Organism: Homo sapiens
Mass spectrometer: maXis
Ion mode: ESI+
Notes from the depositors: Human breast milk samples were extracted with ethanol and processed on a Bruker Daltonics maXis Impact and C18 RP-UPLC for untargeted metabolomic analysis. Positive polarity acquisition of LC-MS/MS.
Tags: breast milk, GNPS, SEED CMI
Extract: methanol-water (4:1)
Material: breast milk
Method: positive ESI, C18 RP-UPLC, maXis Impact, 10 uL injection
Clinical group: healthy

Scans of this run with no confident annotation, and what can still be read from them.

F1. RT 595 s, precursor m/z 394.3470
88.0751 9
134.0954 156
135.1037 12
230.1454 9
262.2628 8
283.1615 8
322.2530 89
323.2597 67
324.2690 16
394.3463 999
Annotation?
[M+H]+ of C28H43N; probably DODPA, CC(C)(C)CC(C)(C)c1ccc(Nc2ccc(C(C)(C)CC(C)(C)C)cc2)cc1 or a near isomer. Likely class: Benzene and substituted derivatives. A better scan would help confirm this. Estimated probability 0.76.
Ranked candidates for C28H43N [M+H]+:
  43% DODPA, CC(C)(C)CC(C)(C)c1ccc(Nc2ccc(C(C)(C)CC(C)(C)C)cc2)cc1
  12% CCCCCC(C)(C)c1ccc(Nc2ccc(C(C)(C)CCCCC)cc2)cc1
  4% CCC(C)(C)C(C)(C)c1ccc(Nc2ccc(C(C)(C)C(C)(C)CC)cc2)cc1
  3% CCCC(C)C(C)(C)c1ccc(Nc2ccc(C(C)(C)C(C)CCC)cc2)cc1
  38% not listed
Fragment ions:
  134.0954 C9H12N+
  322.2530 C23H32N+ loss of C5H12
  323.2597 C23H33N+•
  324.2690 C23H34N+ loss of C5H10
  394.3463 precursor

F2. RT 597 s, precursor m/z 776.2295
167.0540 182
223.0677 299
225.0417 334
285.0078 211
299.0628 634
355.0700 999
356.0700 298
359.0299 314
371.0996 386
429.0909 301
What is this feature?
Reads as siloxane background ion. Estimated probability 0.95.

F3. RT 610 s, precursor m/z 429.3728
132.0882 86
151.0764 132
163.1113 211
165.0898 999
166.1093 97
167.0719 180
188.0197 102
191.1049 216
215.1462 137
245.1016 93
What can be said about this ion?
Tentative composition C29H49O2+.

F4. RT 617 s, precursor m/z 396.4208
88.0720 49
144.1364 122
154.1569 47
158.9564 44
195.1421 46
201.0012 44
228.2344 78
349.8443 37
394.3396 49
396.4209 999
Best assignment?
Tentative composition C26H54NO+. A better scan would help confirm this.

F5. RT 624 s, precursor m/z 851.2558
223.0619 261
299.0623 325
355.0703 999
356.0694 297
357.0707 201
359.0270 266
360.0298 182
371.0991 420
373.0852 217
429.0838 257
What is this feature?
Reads as siloxane background ion. Estimated probability 0.95.

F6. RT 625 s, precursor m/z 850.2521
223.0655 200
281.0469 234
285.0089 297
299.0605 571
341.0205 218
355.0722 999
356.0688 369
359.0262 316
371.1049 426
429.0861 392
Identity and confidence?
Reads as siloxane background ion. Estimated probability 0.95.

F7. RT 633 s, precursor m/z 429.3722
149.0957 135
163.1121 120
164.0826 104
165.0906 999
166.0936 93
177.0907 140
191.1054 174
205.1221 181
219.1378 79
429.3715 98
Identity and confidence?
C29H49O2+; most likely C29H48O2 as [M+H]+. No structure assigned. Likely class: Prenol lipids. Estimated probability 0.73.
Ranked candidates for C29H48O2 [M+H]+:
  30% C=C(C)CCCC(C)CCCC(C)CCCC1(C)CCc2c(C)c(O)c(C)c(C)c2O1
  3% C=C(C)C(CCC(C)CCCC(C)C)CCC1(C)CCc2c(C)c(O)c(C)c(C)c2O1
  67% not listed
Fragment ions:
  149.0957 C10H13O+
  163.1121 C11H15O+
  164.0826 C10H12O2+•
  165.0906 C10H13O2+
  177.0907 C11H13O2+
  205.1221 C13H17O2+
  219.1378 C14H19O2+
  429.3715 precursor

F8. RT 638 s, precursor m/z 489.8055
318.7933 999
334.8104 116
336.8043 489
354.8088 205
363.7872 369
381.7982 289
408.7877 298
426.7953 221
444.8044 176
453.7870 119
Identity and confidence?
Reads as inorganic or metal-containing ion. Estimated probability 0.80.

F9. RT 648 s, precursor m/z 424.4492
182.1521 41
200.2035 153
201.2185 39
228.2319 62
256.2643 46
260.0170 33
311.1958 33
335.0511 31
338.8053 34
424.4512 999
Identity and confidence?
Composition C28H58NO+; not identified further. A better scan would help confirm this.

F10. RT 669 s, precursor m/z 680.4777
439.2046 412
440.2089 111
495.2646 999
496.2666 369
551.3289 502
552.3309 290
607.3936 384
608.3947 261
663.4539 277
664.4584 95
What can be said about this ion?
[M+NH4]+ of C42H63O4P, probably Tris(2,4-di-tert-butylphenyl)phosphate, CC(C)(C)c1ccc(OP(=O)(Oc2ccc(C(C)(C)C)cc2C(C)(C)C)Oc2ccc(C(C)(C)C)cc2C(C)(C)C)c(C(C)(C)C)c1. Likely class: Organic phosphoric acids and derivatives. Estimated probability 0.80.
Ranked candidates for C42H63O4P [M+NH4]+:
  80% Tris(2,4-di-tert-butylphenyl)phosphate, CC(C)(C)c1ccc(OP(=O)(Oc2ccc(C(C)(C)C)cc2C(C)(C)C)Oc2ccc(C(C)(C)C)cc2C(C)(C)C)c(C(C)(C)C)c1
  20% not listed
Fragment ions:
  439.2046 C26H32O4P+
  495.2646 C30H40O4P+
  551.3289 C34H48O4P+
  663.4539 C42H64O4P+ loss of NH3

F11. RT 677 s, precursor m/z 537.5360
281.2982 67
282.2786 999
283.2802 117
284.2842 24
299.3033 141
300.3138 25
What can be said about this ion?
[M+H]+ of C34H68N2O2; a weak lead is N-[2-(hexadecanoylamino)ethyl]hexadecanamide, CCCCCCCCCCCCCCCC(=O)NCCNC(=O)CCCCCCCCCCCCCCC or something close to it. A better scan would help confirm this. Estimated probability 0.70.
Ranked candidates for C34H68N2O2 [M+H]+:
  70% N-[2-(hexadecanoylamino)ethyl]hexadecanamide, CCCCCCCCCCCCCCCC(=O)NCCNC(=O)CCCCCCCCCCCCCCC
  30% not listed
Fragment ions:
  282.2786 C18H36NO+

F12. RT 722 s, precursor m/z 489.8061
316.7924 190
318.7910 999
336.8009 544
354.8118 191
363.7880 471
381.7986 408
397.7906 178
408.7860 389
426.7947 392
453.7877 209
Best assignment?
Reads as inorganic or metal-containing ion. Estimated probability 0.80.

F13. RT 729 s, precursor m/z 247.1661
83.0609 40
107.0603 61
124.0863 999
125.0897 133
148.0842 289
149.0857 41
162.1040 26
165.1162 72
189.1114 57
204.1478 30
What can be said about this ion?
Composition C12H19N6+; not identified further. A better scan would help confirm this. Estimated probability 0.93.
Fragment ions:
  83.0609 C4H7N2+
  107.0603 C6H7N2+
  124.0863 C6H10N3+

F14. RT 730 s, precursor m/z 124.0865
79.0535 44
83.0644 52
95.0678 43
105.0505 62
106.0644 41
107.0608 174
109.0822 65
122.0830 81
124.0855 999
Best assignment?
Composition C6H10N3+; not identified further. A better scan would help confirm this.

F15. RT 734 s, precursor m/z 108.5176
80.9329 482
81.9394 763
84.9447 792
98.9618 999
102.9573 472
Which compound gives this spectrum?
Reads as inorganic or metal-containing ion. Estimated probability 0.80.
